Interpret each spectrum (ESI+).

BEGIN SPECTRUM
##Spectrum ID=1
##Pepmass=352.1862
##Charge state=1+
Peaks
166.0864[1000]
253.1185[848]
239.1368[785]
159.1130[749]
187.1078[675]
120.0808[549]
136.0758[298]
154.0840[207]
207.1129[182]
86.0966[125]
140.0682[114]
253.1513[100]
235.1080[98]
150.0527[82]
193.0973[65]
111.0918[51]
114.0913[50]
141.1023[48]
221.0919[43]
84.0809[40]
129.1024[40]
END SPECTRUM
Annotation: [M+H]+ of C17H25N3O5; a weak lead is Val-Ser-Phe, CC(C)C(N)C(=O)NC(CO)C(=O)NC(Cc1ccccc1)C(=O)O or something close to it. Class: Polypeptides. Retention time: 132 s.
Annotated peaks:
  86.0966 C5H12N+
  111.0918 C6H11N2+
  114.0913 C6H12NO+
  120.0808 C8H10N+
  136.0758 C8H10NO+
  141.1023 C7H13N2O+
  159.1130 C7H15N2O2+
  166.0864 C9H12NO2+
  187.1078 C8H15N2O3+
  193.0973 C10H13N2O2+
  207.1129 C11H15N2O2+
  221.0919 C11H13N2O3+
  235.1080 C12H15N2O3+
  253.1185 C12H17N2O4+
Structure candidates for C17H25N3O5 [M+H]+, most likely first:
  Val-Ser-Phe, CC(C)C(N)C(=O)NC(CO)C(=O)NC(Cc1ccccc1)C(=O)O, p=63%
  Ser-Val-Phe, CC(C)C(NC(=O)C(N)CO)C(=O)NC(Cc1ccccc1)C(=O)O, p=3%
  not listed, p=34%

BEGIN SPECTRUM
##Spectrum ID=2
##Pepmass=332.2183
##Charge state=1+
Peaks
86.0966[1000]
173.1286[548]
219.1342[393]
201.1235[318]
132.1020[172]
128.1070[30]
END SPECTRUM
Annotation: [M+H]+ of C15H29N3O5; a weak lead is Leu-Ser-Ile, CCC(C)C(NC(=O)C(CO)NC(=O)C(N)CC(C)C)C(=O)O or something close to it. Retention time: 142 s.
Annotated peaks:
  86.0966 C5H12N+
  132.1020 C6H14NO2+
  173.1286 C8H17N2O2+
  201.1235 C9H17N2O3+
  219.1342 C9H19N2O4+
Structure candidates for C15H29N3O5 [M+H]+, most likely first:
  Ile-Ser-Ile, CCC(C)C(N)C(=O)NC(CO)C(=O)NC(C(=O)O)C(C)CC, p=11%
  Leu-Ser-Leu, CC(C)CC(N)C(=O)NC(CO)C(=O)NC(CC(C)C)C(=O)O, p=6%
  Ile-Ser-Leu, CCC(C)C(N)C(=O)NC(CO)C(=O)NC(CC(C)C)C(=O)O, p=4%
  Leu-Ser-Ile, CCC(C)C(NC(=O)C(CO)NC(=O)C(N)CC(C)C)C(=O)O, p=4%
  not listed, p=75%

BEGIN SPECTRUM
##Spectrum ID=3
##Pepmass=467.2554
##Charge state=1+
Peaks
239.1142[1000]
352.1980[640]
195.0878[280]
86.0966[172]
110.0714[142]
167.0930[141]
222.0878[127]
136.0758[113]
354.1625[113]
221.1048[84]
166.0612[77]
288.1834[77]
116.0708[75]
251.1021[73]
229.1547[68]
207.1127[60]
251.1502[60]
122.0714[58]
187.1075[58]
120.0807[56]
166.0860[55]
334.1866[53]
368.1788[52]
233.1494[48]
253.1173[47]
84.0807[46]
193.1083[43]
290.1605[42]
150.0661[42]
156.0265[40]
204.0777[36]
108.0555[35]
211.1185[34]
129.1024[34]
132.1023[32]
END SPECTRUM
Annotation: By mass alone: 136.0758 C8H10NO+, 122.0714 C6H8N3+, 120.0807 C8H10N+, 116.0708 C5H10NO2+, 110.0714 C5H8N3+, 86.0966 C5H12N+. Possible markers: 86.0966 (leucine or isoleucine immonium). No formula scored well. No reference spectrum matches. Retention time: 138 s.

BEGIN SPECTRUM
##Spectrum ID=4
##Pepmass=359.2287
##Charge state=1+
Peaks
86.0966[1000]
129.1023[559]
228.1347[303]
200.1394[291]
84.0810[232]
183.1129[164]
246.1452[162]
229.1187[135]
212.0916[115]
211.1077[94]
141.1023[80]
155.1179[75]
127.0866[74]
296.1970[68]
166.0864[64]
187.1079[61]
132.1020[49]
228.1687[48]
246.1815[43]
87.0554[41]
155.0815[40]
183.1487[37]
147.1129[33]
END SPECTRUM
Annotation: [M+H]+ of C16H30N4O5; a weak lead is Leu-Asn-Ile, CCC(C)C(NC(=O)C(CC(N)=O)NC(=O)C(N)CC(C)C)C(=O)O or something close to it. Retention time: 136 s.
Annotated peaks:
  84.0810 C5H10N+
  86.0966 C5H12N+
  87.0554 C3H7N2O+
  127.0866 C6H11N2O+
  129.1023 C6H13N2O+
  132.1020 C6H14NO2+
  141.1023 C7H13N2O+
  155.1179 C8H15N2O+
  166.0864 C9H12NO2+
  183.1129 C9H15N2O2+
  187.1079 C8H15N2O3+
  200.1394 C9H18N3O2+
  211.1077 C10H15N2O3+
  212.0916 C10H14NO4+
  228.1347 C10H18N3O3+
  229.1187 C10H17N2O4+
  246.1452 C10H20N3O4+
  246.1815 C11H24N3O3+
  296.1970 C15H26N3O3+
Structure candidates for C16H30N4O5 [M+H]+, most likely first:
  Leu-Asn-Ile, CCC(C)C(NC(=O)C(CC(N)=O)NC(=O)C(N)CC(C)C)C(=O)O, p=17%
  Ile-Asn-Ile, CCC(C)C(N)C(=O)NC(CC(N)=O)C(=O)NC(C(=O)O)C(C)CC, p=12%
  Ile-Asn-Leu, CCC(C)C(N)C(=O)NC(CC(N)=O)C(=O)NC(CC(C)C)C(=O)O, p=7%
  Leu-Asn-Leu, CC(C)CC(N)C(=O)NC(CC(N)=O)C(=O)NC(CC(C)C)C(=O)O, p=6%
  not listed, p=58%

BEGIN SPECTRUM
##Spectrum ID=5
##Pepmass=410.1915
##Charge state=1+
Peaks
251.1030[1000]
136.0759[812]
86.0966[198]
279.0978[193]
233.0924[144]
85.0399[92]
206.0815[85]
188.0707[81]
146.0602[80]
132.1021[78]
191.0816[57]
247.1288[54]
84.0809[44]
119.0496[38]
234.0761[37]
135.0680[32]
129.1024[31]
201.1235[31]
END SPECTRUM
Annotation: [M+H]+ of C19H27N3O7; a weak lead is Asp-Tyr-Ile, CCC(C)C(NC(=O)C(Cc1ccc(O)cc1)NC(=O)C(N)CC(=O)O)C(=O)O or something close to it. Class: Polypeptides. Retention time: 133 s.
Annotated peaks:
  84.0809 C5H10N+
  85.0399 C3H5N2O+
  86.0966 C5H12N+
  132.1021 C6H14NO2+
  136.0759 C8H10NO+
  146.0602 C9H8NO+
  188.0707 C11H10NO2+
  191.0816 C10H11N2O2+
  206.0815 C11H12NO3+
  233.0924 C12H13N2O3+
  247.1288 C10H19N2O5+
  251.1030 C12H15N2O4+
  279.0978 C13H15N2O5+
Structure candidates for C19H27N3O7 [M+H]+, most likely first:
  Asp-Tyr-Leu, CC(C)CC(NC(=O)C(Cc1ccc(O)cc1)NC(=O)C(N)CC(=O)O)C(=O)O, p=27%
  Asp-Tyr-Ile, CCC(C)C(NC(=O)C(Cc1ccc(O)cc1)NC(=O)C(N)CC(=O)O)C(=O)O, p=17%
  not listed, p=56%

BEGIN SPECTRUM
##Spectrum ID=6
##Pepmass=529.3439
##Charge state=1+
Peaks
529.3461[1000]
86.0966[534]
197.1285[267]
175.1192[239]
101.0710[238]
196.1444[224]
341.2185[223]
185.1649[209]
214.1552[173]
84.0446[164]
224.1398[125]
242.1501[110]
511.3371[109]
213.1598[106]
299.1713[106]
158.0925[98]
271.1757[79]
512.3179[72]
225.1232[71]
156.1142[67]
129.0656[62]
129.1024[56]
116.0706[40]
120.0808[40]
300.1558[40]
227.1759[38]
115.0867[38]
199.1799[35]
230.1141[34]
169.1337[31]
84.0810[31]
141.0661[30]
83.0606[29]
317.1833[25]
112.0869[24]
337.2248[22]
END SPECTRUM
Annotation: C23H45N8O6+; most likely C23H44N8O6 as [M+H]+. No structure assigned. This scan alone may not settle the call. Retention time: 137 s.
Annotated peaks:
  83.0606 C4H7N2+
  84.0446 C4H6NO+
  84.0810 C5H10N+
  86.0966 C5H12N+
  101.0710 C4H9N2O+
  112.0869 C5H10N3+
  115.0867 C5H11N2O+
  116.0706 C5H10NO2+
  120.0808 C8H10N+
  129.0656 C5H9N2O2+
  129.1024 C6H13N2O+
  141.0661 C6H9N2O2+
  156.1142 C7H14N3O+
  158.0925 C6H12N3O2+
  169.1337 C9H17N2O+
  175.1192 C6H15N4O2+
  185.1649 C10H21N2O+
  196.1444 C10H18N3O+
  197.1285 C10H17N2O2+
  199.1799 C11H23N2O+
  213.1598 C11H21N2O2+
  214.1552 C10H20N3O2+
  224.1398 C11H18N3O2+
  225.1232 C11H17N2O3+
  227.1759 C12H23N2O2+
  242.1501 C11H20N3O3+
  299.1713 C13H23N4O4+
  300.1558 C13H22N3O5+
  317.1833 C13H25N4O5+
  337.2248 C17H29N4O3+
  341.2185 C16H29N4O4+
  511.3371 C23H43N8O5+
  512.3179 C23H42N7O6+
  529.3461 precursor

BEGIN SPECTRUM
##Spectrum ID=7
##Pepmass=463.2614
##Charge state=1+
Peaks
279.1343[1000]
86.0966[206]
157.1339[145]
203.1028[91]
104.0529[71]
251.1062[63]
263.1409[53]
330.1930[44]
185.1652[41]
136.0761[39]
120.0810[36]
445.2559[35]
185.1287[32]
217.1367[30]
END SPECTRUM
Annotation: By mass alone: 157.1339 C8H17N2O+, 86.0966 C5H12N+. Possible markers: 86.0966 (leucine or isoleucine immonium). No formula scored well. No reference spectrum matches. Retention time: 135 s.

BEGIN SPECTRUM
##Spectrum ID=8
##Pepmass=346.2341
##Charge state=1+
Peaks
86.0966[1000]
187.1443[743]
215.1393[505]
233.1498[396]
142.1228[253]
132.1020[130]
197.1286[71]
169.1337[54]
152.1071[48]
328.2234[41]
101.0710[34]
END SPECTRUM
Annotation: [M+H]+ of C16H31N3O5; a weak lead is Thr-Leu-Ile, CCC(C)C(NC(=O)C(CC(C)C)NC(=O)C(N)C(C)O)C(=O)O or something close to it. Class: Polypeptides. Retention time: 142 s.
Annotated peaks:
  86.0966 C5H12N+
  132.1020 C6H14NO2+
  142.1228 C8H16NO+
  152.1071 C9H14NO+
  169.1337 C9H17N2O+
  187.1443 C9H19N2O2+
  197.1286 C10H17N2O2+
  215.1393 C10H19N2O3+
  233.1498 C10H21N2O4+
  328.2234 C16H30N3O4+
Structure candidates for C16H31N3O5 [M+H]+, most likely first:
  Thr-Ile-Ile, CCC(C)C(NC(=O)C(NC(=O)C(N)C(C)O)C(C)CC)C(=O)O, p=13%
  Thr-Ile-Leu, CCC(C)C(NC(=O)C(N)C(C)O)C(=O)NC(CC(C)C)C(=O)O, p=7%
  Thr-Leu-Ile, CCC(C)C(NC(=O)C(CC(C)C)NC(=O)C(N)C(C)O)C(=O)O, p=5%
  not listed, p=75%

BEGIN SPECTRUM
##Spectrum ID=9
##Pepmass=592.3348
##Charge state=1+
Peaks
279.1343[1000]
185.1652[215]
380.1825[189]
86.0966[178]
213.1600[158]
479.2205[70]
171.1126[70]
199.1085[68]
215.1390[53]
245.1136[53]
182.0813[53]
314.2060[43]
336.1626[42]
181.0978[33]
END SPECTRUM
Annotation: Ion formula probably C27H47N5NaO8+. This ion alone may not settle the call. Retention time: 139 s.
Annotated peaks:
  86.0966 C5H12N+
  171.1126 C8H15N2O2+
  182.0813 C9H12NO3+
  185.1652 C10H21N2O+
  199.1085 C9H15N2O3+
  213.1600 C11H21N2O2+
  215.1390 C10H19N2O3+
  245.1136 C10H17N2O5+
  279.1343 C14H19N2O4+
  314.2060 C13H29N3NaO4+
  336.1626 C12H27NNaO8+
  380.1825 C18H26N3O6+

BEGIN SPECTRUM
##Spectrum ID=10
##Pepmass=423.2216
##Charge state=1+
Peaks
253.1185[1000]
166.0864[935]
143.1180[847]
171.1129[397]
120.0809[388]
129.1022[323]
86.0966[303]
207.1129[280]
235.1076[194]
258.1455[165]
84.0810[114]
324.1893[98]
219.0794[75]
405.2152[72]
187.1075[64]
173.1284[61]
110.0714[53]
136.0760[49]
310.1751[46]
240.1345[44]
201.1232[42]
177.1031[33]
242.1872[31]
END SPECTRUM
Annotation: By mass alone: 143.1180 C7H15N2O+, 120.0809 C8H10N+, 110.0714 C5H8N3+, 86.0966 C5H12N+, 84.0810 C5H10N+. Possible markers: 120.0809 (phenylalanine immonium), 86.0966 (leucine or isoleucine immonium). No formula scored well. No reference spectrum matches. Retention time: 137 s.

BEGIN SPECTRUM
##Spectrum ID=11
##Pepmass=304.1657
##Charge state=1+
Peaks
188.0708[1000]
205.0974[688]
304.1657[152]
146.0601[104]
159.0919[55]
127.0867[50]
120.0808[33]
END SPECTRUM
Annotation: [M+H]+ of C16H21N3O3; a weak lead is Val-trp, CC(C)C(N)C(=O)NC(Cc1c[nH]c2ccccc12)C(=O)O or something close to it. Class: Carboxylic acids and derivatives. Retention time: 133 s.
Annotated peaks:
  127.0867 C6H11N2O+
  146.0601 C9H8NO+
  159.0919 C10H11N2+
  188.0708 C11H10NO2+
  205.0974 C11H13N2O2+
  304.1657 precursor
Structure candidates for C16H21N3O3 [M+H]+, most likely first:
  Val-trp, CC(C)C(N)C(=O)NC(Cc1c[nH]c2ccccc12)C(=O)O, p=63%
  2-(2-aminopentanoylamino)-3-(1H-indol-3-yl)propanoic acid, CCCC(N)C(=O)NC(Cc1c[nH]c2ccccc12)C(=O)O, p=5%
  NCCCCC(=O)NC(Cc1c[nH]c2ccccc12)C(=O)O (in silico), p=3%
  not listed, p=29%

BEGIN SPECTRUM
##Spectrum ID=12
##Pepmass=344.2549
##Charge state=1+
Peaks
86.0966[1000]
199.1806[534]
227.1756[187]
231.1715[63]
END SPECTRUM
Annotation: [M+H]+ of C17H33N3O4; a weak lead is Leu-Ile-Val, CCC(C)C(NC(=O)C(N)CC(C)C)C(=O)NC(C(=O)O)C(C)C or something close to it. Retention time: 140 s.
Annotated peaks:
  86.0966 C5H12N+
  199.1806 C11H23N2O+
  227.1756 C12H23N2O2+
  231.1715 C11H23N2O3+
Structure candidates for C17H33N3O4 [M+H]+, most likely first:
  Ile-Ile-Val, CCC(C)C(N)C(=O)NC(C(=O)NC(C(=O)O)C(C)C)C(C)CC, p=18%
  Leu-Ile-Val, CCC(C)C(NC(=O)C(N)CC(C)C)C(=O)NC(C(=O)O)C(C)C, p=7%
  Ile-Leu-Val, CCC(C)C(N)C(=O)NC(CC(C)C)C(=O)NC(C(=O)O)C(C)C, p=7%
  Leu-Leu-Val, CC(C)CC(N)C(=O)NC(CC(C)C)C(=O)NC(C(=O)O)C(C)C, p=5%
  not listed, p=63%

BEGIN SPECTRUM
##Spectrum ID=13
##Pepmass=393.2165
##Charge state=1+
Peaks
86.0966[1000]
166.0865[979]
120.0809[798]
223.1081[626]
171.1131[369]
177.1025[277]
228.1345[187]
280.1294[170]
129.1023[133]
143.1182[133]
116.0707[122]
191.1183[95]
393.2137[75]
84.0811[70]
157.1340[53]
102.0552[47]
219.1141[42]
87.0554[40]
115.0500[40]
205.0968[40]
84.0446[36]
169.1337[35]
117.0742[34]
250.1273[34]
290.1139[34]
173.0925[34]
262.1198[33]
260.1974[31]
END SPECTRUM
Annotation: By mass alone: 171.1131 C8H15N2O2+, 157.1340 C8H17N2O+, 143.1182 C7H15N2O+, 129.1023 C6H13N2O+, 120.0809 C8H10N+, 116.0707 C5H10NO2+, 86.0966 C5H12N+, 84.0811 C5H10N+. Possible markers: 120.0809 (phenylalanine immonium), 86.0966 (leucine or isoleucine immonium). Tentative formulas, best first: C24H29N2O3+ (90% of fragment height). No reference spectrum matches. Retention time: 143 s.

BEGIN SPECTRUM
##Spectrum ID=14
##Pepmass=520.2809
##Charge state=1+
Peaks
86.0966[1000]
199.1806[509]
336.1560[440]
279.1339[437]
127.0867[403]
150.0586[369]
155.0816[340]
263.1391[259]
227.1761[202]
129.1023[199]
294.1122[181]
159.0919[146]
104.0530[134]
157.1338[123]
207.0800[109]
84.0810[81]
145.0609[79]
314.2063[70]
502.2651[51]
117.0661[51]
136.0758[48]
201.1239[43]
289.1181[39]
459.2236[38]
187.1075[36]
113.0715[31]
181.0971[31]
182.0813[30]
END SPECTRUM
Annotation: By mass alone: 159.0919 C10H11N2+, 157.1338 C8H17N2O+, 155.0816 C7H11N2O2+, 145.0609 C5H9N2O3+, 129.1023 C6H13N2O+, 127.0867 C6H11N2O+, 117.0661 C4H9N2O2+, 86.0966 C5H12N+, 84.0810 C5H10N+. Possible markers: 86.0966 (leucine or isoleucine immonium). Tentative formulas, best first: C30H38N3O5+ (87% of fragment height); C22H42N5O7S+ (91% of fragment height). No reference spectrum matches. Retention time: 133 s.

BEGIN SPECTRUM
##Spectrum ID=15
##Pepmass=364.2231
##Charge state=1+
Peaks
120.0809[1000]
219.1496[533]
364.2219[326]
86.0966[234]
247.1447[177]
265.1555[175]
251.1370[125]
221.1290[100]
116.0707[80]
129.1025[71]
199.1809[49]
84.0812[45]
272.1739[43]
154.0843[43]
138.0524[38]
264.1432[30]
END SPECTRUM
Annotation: By mass alone: 129.1025 C6H13N2O+, 120.0809 C8H10N+, 116.0707 C5H10NO2+, 86.0966 C5H12N+. Possible markers: 120.0809 (phenylalanine immonium), 86.0966 (leucine or isoleucine immonium). Tentative formulas, best first: C19H30N3O4+ (80% of fragment height). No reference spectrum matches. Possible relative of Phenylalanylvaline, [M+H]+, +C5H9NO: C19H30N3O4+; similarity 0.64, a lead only. Retention time: 142 s.

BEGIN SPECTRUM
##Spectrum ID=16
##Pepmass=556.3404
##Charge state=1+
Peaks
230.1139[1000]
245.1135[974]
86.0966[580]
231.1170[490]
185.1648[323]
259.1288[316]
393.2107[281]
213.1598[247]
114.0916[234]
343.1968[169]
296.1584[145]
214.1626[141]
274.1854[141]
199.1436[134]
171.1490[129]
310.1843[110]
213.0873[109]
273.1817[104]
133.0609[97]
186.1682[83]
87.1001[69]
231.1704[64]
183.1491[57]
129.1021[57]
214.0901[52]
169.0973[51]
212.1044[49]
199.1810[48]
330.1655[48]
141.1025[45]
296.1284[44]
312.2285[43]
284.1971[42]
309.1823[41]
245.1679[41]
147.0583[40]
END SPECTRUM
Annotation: By mass alone: 114.0916 C6H12NO+, 86.0966 C5H12N+. Possible markers: 86.0966 (leucine or isoleucine immonium). No formula scored well. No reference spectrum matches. Retention time: 137 s.

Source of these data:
Species: Bacillus subtilis
MS platform: Q Exactive
Data set: Bacillus-Fungus interaction IV
Repository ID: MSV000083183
